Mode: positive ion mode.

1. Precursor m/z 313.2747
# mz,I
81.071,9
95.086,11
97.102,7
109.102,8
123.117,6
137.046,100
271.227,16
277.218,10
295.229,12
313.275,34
Composition C19H37O3+; not identified further. A better scan would help confirm this. Some main peaks are unassigned, so the spectrum may be mixed. The spectrum may be mixed. Observed at 53 s. Energy setting: 25.

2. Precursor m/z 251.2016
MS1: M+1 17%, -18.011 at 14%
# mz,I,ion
81.071,19,C6H9+
95.086,26,C7H11+
109.102,20,C8H13+
121.102,20,C9H13+
126.023,41,
135.118,15,C10H15+
137.047,20,
215.180,23,C16H23+
233.191,22,
251.202,100,C16H27O2+ (precursor)
Composition C16H27O2+; not identified further. Estimated probability 1.00. Observed at 53 s. Energy setting: 25.

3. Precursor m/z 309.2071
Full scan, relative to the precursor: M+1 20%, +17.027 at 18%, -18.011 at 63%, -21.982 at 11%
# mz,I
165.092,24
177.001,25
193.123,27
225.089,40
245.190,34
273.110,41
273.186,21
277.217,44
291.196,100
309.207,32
Ion formula probably C18H29O4+. Observed at 53 s. Energy setting: 25.

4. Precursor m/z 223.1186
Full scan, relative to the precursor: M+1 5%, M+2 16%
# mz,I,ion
85.029,100,C4H5O2+
95.087,28,C7H11+
121.102,35,
127.040,42,C6H7O3+
136.077,28,
145.050,60,C6H9O4+
165.055,32,
182.082,26,
205.124,36,
205.160,32,
Ion formula probably C9H19O6+. Estimated probability 0.72. Observed at 53 s. Energy setting: 25.
Chance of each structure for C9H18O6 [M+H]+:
  2-(hydroxymethyl)-6-propan-2-yloxyoxane-3,4,5-triol, CC(C)OC1OC(CO)C(O)C(O)C1O (0.37)
  6-(hydroxymethyl)-3-propan-2-yloxyoxane-2,4,5-triol, CC(C)OC1C(O)OC(CO)C(O)C1O (0.04)
  CC(C)OC1OC(C(O)CO)C(O)C1O (0.03)
  none of these (0.56)

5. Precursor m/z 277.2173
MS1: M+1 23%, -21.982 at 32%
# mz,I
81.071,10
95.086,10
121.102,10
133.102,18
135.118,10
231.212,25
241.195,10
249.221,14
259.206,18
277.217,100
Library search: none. No formula scored well. Mass differences fit CH2O2 to 231.212. Fragments with one fitting formula: 135.118 C10H15+, 133.102 C10H13+, 121.102 C9H13+, 95.086 C7H11+, 81.071 C6H9+. Observed at 53 s. Energy setting: 25.

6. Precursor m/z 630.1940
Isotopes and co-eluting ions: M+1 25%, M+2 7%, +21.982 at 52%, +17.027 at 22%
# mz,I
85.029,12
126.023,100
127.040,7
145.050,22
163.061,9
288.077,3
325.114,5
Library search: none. No formula scored well. Fragments with one fitting formula: 127.040 C6H7O3+, 85.029 C4H5O2+. Observed at 54 s. Energy setting: 25.

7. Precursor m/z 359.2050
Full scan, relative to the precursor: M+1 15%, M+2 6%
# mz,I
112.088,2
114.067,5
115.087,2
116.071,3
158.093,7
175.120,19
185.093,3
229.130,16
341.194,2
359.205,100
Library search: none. Tentative formulas, best first: C14H27N6O5+ 0.80. The first would be C14H26N6O5 as [M+H]+. Assuming C14H27N6O5+: fragments: 229.130 C9H17N4O3+, 185.093 C8H13N2O3+, 175.120 C6H15N4O2+, 158.093 C6H12N3O2+, 116.071 C5H10NO2+, 115.087 C5H11N2O+, 114.067 C4H8N3O+, 112.088 C5H10N3+. Observed at 54 s. Energy setting: 25.

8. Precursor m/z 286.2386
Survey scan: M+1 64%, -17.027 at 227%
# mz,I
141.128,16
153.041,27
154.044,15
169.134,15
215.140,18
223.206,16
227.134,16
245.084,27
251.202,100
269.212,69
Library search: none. No formula scored well. Mass differences fit NH3 to 269.212, H2O + NH3 to 251.202. Observed at 55 s. Energy setting: 25.

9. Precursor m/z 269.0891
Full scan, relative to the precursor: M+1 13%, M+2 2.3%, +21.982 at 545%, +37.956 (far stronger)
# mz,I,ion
136.063,5,
137.046,100,C5H5N4O+ (*n1cnc2c(=O)nc[nH]c21)
[M+H]+ of C10H12N4O5, probably Inosine, O=c1nc[nH]c2c1ncn2C1OC(CO)C(O)C1O. Class: Purine nucleosides. Estimated probability 0.75. Observed at 55 s. Energy setting: 25.
Chance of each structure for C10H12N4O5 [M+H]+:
  Inosine, O=c1nc[nH]c2c1ncn2C1OC(CO)C(O)C1O (0.75)
  Allopurinol riboside, OCC1OC(n2ncc3c(O)ncnc32)C(O)C1O (0.08)
  none of these (0.17)

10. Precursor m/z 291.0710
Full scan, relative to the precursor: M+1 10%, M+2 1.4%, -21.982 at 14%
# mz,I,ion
159.028,100,C5H4N4NaO+
291.071,14,C10H12N4NaO5+ (precursor)
[M+Na]+ of C10H12N4O5, probably Inosine, O=c1nc[nH]c2c1ncn2C1OC(CO)C(O)C1O. Class: Purine nucleosides. Another ion of the same compound would help confirm this. Estimated probability 0.85. Observed at 56 s. Energy setting: 25.

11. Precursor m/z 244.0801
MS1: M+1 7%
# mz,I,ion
112.051,14,
124.038,1,C4H7NNaO2+
143.033,2,C4H8NaO4+
147.078,1,
203.053,2,C6H12NaO6+
226.069,14,C8H13NNaO5+
244.080,100,C8H15NNaO6+ (precursor)
[M+Na]+ of C8H15NO6; a weak lead is N-acetylglucosamine, CC(=O)NC1C(O)OC(CO)C(O)C1O or something close to it. Class: Organooxygen compounds. Estimated probability 0.54. Observed at 56 s. Energy setting: 25.
Chance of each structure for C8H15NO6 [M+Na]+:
  N-acetylglucosamine, CC(=O)NC1C(O)OC(CO)C(O)C1O (0.36)
  N-Acetyl-D-Mannosamine, CC(=O)NC(C=O)C(O)C(O)C(O)CO (0.12)
  none of these (0.52)

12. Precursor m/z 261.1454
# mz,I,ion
86.097,1,C5H12N+
104.108,1,C5H14NO+
105.111,1,
162.077,1,C6H12NO4+
215.140,5,C10H19N2O3+
261.146,100,C11H21N2O5+ (precursor)
Ion formula probably C11H21N2O5+. Class: Carboxylic acids and derivatives. Estimated probability 0.62. Observed at 57 s. Energy setting: 25.

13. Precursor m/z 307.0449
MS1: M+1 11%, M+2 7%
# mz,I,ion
86.411,2,
127.483,2,
175.002,65,C5H4KN4O+
207.473,3,
220.093,2,
229.681,4,
307.045,100,C10H12KN4O5+ (precursor)
[M+K]+ of C10H12N4O5, probably Inosine, O=c1nc[nH]c2c1ncn2C1OC(CO)C(O)C1O. Class: Purine nucleosides. Another ion of the same compound would help confirm this. Estimated probability 0.83. Observed at 57 s. Energy setting: 25.

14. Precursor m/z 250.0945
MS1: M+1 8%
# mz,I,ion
136.062,100,C5H6N5+
232.084,3,
250.094,37,C10H12N5O3+ (precursor)
Likely formula C10H11N5O3 ([M+H]+, ion C10H12N5O3+). Estimated probability 0.83. Observed at 57 s. Energy setting: 25.
Chance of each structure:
  Adenosine, Nc1ncnc2c1ncn2C1OC(CO)C(O)C1O as [M+H-H2O]+ (0.17)
  Nc1ncnc2c1ncn2C1OC(CO)=CC1O as [M+H]+ (0.08)
  none of these (0.75)

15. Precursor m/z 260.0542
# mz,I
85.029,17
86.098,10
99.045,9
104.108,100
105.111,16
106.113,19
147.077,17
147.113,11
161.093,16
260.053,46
Ion formula probably C11H11NNaO5+. Another ion of the same compound would help confirm this. Some main peaks are unassigned, so the spectrum may be mixed. Observed at 57 s. Energy setting: 25.

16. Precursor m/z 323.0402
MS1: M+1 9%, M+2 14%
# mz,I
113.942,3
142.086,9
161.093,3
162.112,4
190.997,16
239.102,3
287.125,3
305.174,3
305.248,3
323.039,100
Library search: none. Tentative formulas, best first: C8H12N4O8P+ 0.09. Mass differences fit C5H8O4 to 190.997. Observed at 58 s. Energy setting: 25.

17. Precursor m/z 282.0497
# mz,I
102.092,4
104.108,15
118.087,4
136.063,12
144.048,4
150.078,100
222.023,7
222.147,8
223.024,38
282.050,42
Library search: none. No formula scored well. Fragments with one fitting formula: 136.063 C5H6N5+. Observed at 58 s. Energy setting: 25.

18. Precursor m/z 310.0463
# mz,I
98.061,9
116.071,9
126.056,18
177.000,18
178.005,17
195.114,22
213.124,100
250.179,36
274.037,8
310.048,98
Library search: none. No formula scored well. Mass differences fit C5H8O4 to 178.005. Fragments with one fitting formula: 116.071 C5H10NO2+, 98.061 C5H8NO+. Observed at 59 s. Energy setting: 25.

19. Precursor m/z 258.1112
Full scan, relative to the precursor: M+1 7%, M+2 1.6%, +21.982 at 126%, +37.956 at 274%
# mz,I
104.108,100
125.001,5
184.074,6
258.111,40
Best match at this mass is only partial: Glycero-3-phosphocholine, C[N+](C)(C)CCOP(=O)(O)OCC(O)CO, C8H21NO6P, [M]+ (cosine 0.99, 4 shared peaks). Tentative formulas, best first: C8H21NO6P+ 0.73; C10H21KNO4+ 0.16. Assuming C8H21NO6P+: fragments: 184.074 C5H15NO4P+, 125.001 C2H6O4P+, 104.108 C5H14NO+. Observed at 59 s. Energy setting: 25.

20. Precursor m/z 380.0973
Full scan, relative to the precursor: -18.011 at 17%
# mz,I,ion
86.097,4,C5H12N+
104.108,5,C5H14NO+
159.029,9,
184.074,2,C9H12O4+•
209.106,3,C11H15NO3+•
244.080,6,
260.054,7,C8H15KNO6+
260.090,4,C11H16O7+•
321.015,17,
380.096,100,C12H23KNO10+ (precursor)
Ion formula probably C12H23KNO10+. Another ion of the same compound would help confirm this. Estimated probability 0.53. Observed at 59 s. Energy setting: 25.

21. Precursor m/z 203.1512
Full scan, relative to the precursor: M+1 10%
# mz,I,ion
86.097,2,C5H12N+
88.088,14,C3H10N3+
115.088,2,C5H11N2O+
116.071,20,C5H10NO2+
126.092,1,
133.098,3,C5H13N2O2+
158.093,4,C6H12N3O2+
158.130,12,C7H16N3O+
172.109,3,C7H14N3O2+
203.151,100,C8H19N4O2+ (precursor)
[M+H]+ of C8H18N4O2; best candidate, uncertain: Symmetric dimethylarginine, CN=C(NC)NCCCC(N)C(=O)O. Class: Carboxylic acids and derivatives. Estimated probability 0.51. Observed at 59 s. Energy setting: 25.
Chance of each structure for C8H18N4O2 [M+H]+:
  Symmetric dimethylarginine, CN=C(NC)NCCCC(N)C(=O)O (0.51)
  N,N-dimethylarginine, [H]N=C(NCCCC(N)C(=O)O)N(C)C (0.12)
  none of these (0.37)

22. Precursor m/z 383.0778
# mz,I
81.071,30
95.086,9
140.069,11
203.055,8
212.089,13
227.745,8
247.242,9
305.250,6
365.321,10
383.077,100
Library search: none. No formula scored well. Fragments with one fitting formula: 95.086 C7H11+, 81.071 C6H9+. The spectrum may be mixed. Observed at 60 s. Energy setting: 25.

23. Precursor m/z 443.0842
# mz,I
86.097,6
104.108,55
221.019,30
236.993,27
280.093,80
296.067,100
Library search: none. No formula scored well. Fragments with one fitting formula: 104.108 C5H14NO+, 86.097 C5H12N+. Possible markers: 104.108 (choline). The spectrum may be mixed. Observed at 60 s. Energy setting: 25.

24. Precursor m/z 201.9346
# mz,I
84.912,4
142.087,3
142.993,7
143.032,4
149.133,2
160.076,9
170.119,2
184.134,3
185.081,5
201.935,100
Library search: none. No formula scored well. Observed at 61 s. Energy setting: 25.

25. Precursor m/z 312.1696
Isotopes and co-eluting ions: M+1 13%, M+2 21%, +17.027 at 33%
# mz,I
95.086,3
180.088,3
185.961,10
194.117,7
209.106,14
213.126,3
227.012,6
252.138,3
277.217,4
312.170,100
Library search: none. No formula scored well. Fragments with one fitting formula: 95.086 C7H11+. Observed at 61 s. Energy setting: 25.

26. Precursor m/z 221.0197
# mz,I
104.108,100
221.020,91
Composition C5H11NaO6P+; not identified further. Possibly formed in the source. Some main peaks are unassigned, so the spectrum may be mixed. Observed at 61 s. Energy setting: 25.

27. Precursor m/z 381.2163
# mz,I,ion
110.927,17,
210.090,100,C12H13NNaO+
210.186,42,C13H24NO+
381.218,25,C21H30N2NaO3+ (precursor)
Ion formula probably C21H30N2NaO3+. Another ion of the same compound would help confirm this. Estimated probability 0.79. The spectrum may be mixed. Observed at 62 s. Energy setting: 25.

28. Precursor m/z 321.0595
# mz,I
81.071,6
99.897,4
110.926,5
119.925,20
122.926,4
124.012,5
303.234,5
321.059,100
Reads as inorganic or metal-containing ion. Estimated probability 0.65. Observed at 63 s. Energy setting: 25.

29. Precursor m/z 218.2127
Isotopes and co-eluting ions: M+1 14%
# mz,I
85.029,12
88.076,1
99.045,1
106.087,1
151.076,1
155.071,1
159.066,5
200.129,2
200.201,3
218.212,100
Composition C12H28NO2+; not identified further. Observed at 64 s. Energy setting: 25.

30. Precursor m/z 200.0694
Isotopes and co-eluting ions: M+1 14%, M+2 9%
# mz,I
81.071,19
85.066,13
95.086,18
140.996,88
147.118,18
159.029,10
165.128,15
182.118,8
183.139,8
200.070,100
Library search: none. Tentative formulas, best first: C5H15NO5P+ 0.08. Mass differences fit C3H9N to 140.996. Fragments with one fitting formula: 85.066 C5H9O+, 81.071 C6H9+. Observed at 64 s. Energy setting: 25.

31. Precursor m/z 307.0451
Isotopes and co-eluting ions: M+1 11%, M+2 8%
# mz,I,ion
175.003,57,C5H4KN4O+
227.896,2,
227.920,4,
284.237,2,
298.949,2,
307.045,100,C10H12KN4O5+ (precursor)
[M+K]+ of C10H12N4O5, probably Inosine, O=c1nc[nH]c2c1ncn2C1OC(CO)C(O)C1O. Class: Purine nucleosides. Another ion of the same compound would help confirm this. Estimated probability 0.83. Observed at 64 s. Energy setting: 25.

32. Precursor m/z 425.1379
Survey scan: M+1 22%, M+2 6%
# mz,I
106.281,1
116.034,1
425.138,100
Ion formula probably C22H26KO6+. Another ion of the same compound would help confirm this. Observed at 65 s. Energy setting: 25.

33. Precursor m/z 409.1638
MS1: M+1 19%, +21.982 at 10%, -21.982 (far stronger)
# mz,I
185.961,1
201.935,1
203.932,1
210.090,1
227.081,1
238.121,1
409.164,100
Ion formula probably C22H26NaO6+. A better scan would help confirm this. Observed at 65 s. Energy setting: 25.

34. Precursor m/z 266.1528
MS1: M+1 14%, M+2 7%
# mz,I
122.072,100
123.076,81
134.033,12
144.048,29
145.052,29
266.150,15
Ion formula probably C13H25KNO2+. Another ion of the same compound would help confirm this. Observed at 66 s. Energy setting: 25.

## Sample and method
Sample origin: Mus musculus
MS platform: Thermo Q Exactive Plus Orbitrap
Material: liver
Time: 16 weeks
Method: positive mode, reversed phase C18
Genotype: wild type
Treatment: high-fat diet
This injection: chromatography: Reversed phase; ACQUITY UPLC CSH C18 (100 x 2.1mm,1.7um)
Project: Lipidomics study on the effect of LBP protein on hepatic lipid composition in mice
